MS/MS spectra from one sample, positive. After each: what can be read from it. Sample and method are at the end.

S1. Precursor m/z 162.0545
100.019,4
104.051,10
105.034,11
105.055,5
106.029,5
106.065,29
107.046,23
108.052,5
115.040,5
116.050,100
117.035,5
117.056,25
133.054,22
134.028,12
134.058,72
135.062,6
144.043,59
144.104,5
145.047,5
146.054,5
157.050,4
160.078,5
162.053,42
Precursor loses H2O to 144.043, CH2O2 to 116.050. Likely 2,4-Quinolinediol, Oc1cc(O)c2ccccc2n1 (C9H7NO2, [M+H]+). A better scan would help confirm this. Observed at 1.5 min.
Candidates for C9H7NO2 [M+H]+, with the chance of each: 2,4-Quinolinediol, Oc1cc(O)c2ccccc2n1, p=73%; not listed, p=27%

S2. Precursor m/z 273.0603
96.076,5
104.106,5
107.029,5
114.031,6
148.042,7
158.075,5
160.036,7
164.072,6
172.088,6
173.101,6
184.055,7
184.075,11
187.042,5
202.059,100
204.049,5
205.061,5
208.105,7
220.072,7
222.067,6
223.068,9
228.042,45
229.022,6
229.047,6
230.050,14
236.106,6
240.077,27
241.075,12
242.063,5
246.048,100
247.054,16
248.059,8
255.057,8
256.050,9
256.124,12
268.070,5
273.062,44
Precursor loses HCN to 246.048. Ion C12H9N4O4+, likely [M+H]+ of C12H8N4O4; structure open. Class: Pteridines and derivatives. A better scan would help confirm this. Observed at 2.8 min.
Candidates for C12H8N4O4 [M+H]+, with the chance of each: 10-methyl-2,4-dioxobenzo[g]pteridine-7-carboxylic acid, Cn1c2nc(=O)[nH]c(=O)c-2nc2cc(C(=O)O)ccc21, p=20%; 7-methyl-2,4-dioxo-1H-benzo[g]pteridine-8-carboxylic acid, Cc1cc2nc3c(=O)[nH]c(=O)[nH]c3nc2cc1C(=O)O, p=15%; 8-methyl-2,4-dioxo-1H-benzo[g]pteridine-7-carboxylic acid, Cc1cc2nc3[nH]c(=O)[nH]c(=O)c3nc2cc1C(=O)O, p=9%; 4-(2,6-dioxo-3,5-dihydropurin-8-yl)benzoic acid, O=C1NC(=O)C2N=C(c3ccc(C(=O)O)cc3)N=C2N1, p=4%; not listed, p=52%

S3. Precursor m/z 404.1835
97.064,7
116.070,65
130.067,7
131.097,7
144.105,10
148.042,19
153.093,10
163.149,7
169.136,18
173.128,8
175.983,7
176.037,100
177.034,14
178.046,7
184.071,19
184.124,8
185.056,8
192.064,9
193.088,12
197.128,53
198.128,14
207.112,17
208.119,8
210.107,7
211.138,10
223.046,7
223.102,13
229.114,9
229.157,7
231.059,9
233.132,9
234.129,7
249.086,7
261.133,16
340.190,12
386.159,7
Fragments with one fitting formula: 163.149 C12H19+, 116.070 C5H10NO2+. Formula: undetermined. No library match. Observed at 2.9 min.

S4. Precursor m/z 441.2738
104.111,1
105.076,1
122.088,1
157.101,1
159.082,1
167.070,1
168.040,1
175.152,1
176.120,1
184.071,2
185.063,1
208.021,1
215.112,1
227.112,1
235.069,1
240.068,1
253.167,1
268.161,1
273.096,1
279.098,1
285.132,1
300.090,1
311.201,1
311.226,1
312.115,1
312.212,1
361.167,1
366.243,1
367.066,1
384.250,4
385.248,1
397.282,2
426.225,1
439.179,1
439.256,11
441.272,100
Precursor loses CO2 to 397.282. Fragments with one fitting formula: 157.101 C12H13+. Formula: undetermined. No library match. Observed at 3.0 min.

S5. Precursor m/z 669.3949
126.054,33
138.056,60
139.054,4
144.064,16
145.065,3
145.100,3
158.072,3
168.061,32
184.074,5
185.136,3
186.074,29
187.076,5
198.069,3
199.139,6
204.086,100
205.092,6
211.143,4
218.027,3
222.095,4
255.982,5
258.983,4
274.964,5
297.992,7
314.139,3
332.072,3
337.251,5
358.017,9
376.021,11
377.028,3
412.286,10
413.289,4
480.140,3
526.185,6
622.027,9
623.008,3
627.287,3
Assigned ions: 204.086 C8H14NO5+, 186.074 C8H12NO4+, 138.056 C7H8NO2+, 126.054 C6H8NO2+. Best ion formula, uncertain: C34H57N2O11+. Observed at 3.4 min.
Candidates for C34H56N2O11 [M+H]+, with the chance of each: CC(=O)NC1C(OC2CCC3(C)C(C2)CC(O)C2C3CC(O)C3(C)C(C(C)CCC(=O)NCC(=O)O)CCC23)OC(CO)C(O)C1O, p=15%; not listed, p=85%

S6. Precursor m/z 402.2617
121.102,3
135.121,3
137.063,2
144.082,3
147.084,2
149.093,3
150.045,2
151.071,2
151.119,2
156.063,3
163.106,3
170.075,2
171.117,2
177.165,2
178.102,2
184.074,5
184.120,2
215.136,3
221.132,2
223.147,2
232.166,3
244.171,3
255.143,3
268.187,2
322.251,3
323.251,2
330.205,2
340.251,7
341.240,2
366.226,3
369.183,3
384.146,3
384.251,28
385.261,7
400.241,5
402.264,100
Precursor loses H2O to 384.251. Fragments with one fitting formula: 171.117 C13H15+, 163.106 C6H15N2O3+, 121.102 C9H13+. Formula: undetermined. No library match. Observed at 3.9 min.

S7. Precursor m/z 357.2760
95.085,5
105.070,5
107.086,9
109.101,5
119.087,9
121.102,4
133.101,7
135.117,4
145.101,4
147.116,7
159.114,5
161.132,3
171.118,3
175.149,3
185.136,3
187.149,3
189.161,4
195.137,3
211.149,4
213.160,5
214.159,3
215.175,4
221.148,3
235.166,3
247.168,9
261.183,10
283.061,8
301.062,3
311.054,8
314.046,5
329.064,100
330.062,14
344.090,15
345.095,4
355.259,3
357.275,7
Fragment formulas: 261.183 C17H25O2+, 247.168 C16H23O2+, 147.116 C11H15+, 133.101 C10H13+, 109.101 C8H13+, 107.086 C8H11+. Best ion formula, uncertain: C24H37O2+. Much of the strong signal is not assigned to this ion. Observed at 4.5 min.

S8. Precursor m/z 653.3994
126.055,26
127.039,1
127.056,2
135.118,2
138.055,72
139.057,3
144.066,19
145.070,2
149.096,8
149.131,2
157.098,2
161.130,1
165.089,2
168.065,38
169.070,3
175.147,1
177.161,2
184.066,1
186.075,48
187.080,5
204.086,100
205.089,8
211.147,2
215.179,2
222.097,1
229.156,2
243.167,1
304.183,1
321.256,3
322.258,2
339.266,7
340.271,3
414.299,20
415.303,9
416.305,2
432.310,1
[M+H]+ of C34H56N2O10; a weak lead is CC(=O)NC1C(OC2CCC3(C)C(C2)CC(O)C2C3CCC3(C)C(C(C)CCC(=O)NCC(=O)O)CCC23)OC(CO)C(O)C1O or something close to it. Class: Steroids and steroid derivatives. Observed at 4.7 min.
Candidates for C34H56N2O10 [M+H]+, with the chance of each: CC(=O)NC1C(OC2CC3CC(O)CCC3(C)C3CCC4(C)C(C(C)CCC(=O)NCC(=O)O)CCC4C23)OC(CO)C(O)C1O, p=30%; CC(=O)NC1C(OC2CCC3(C)C(C2)CC(O)C2C3CCC3(C)C(C(C)CCC(=O)NCC(=O)O)CCC23)OC(CO)C(O)C1O, p=20%; not listed, p=50%

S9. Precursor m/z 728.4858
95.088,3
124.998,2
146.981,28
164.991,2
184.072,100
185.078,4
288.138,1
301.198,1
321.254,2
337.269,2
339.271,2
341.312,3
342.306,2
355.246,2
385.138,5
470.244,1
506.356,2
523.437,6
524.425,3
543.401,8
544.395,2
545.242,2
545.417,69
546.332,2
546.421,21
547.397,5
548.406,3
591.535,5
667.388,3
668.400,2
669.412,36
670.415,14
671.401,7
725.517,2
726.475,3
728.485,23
Precursor loses C3H9N to 669.412. Fragment formulas: 669.412 C34H63NaO9P+, 591.535 C36H72NaO4+, 146.981 C2H5NaO4P+. Best ion formula, uncertain: C37H72NNaO9P+. Class: Glycerophospholipids. Observed at 7.3 min.

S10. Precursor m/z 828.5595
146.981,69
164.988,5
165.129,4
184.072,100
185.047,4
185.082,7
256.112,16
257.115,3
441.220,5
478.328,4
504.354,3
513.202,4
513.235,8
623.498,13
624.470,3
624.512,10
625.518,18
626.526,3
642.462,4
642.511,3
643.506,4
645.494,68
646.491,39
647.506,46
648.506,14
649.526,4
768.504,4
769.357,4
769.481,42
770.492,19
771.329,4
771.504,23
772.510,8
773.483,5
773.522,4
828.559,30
Precursor loses C3H9N to 769.481. Best ion formula, uncertain: C48H79NO8P+. The call may need more than this one scan. Observed at 9.9 min.

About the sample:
Source given for the study: animalia
Instrument: maXis
Preparation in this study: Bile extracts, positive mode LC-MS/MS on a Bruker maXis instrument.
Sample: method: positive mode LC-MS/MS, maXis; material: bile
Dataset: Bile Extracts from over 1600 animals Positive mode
Keywords: Bile Acids, Animals, Bile Salts
